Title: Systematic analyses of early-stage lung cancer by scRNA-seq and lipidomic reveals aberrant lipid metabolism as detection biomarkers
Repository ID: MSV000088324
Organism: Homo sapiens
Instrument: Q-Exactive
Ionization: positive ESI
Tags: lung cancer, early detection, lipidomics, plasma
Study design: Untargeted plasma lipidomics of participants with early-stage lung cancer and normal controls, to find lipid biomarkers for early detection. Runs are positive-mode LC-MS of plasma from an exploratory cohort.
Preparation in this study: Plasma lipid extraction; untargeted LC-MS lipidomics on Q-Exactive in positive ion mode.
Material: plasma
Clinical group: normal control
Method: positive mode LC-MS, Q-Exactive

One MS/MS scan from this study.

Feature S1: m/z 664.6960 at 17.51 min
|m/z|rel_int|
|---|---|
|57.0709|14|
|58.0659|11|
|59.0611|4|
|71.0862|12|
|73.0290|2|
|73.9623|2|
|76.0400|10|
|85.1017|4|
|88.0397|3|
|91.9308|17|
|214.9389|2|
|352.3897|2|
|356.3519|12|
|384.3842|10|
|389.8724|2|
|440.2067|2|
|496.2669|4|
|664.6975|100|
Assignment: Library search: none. Formula: undetermined. Low-mass fragments fit 88.0397 C3H6NO2+, 85.1017 C6H13+, 76.0400 C2H6NO2+, 73.0290 C3H5O2+, 71.0862 C5H11+, 59.0611 C2H7N2+, 58.0659 C3H8N+, 57.0709 C4H9+.
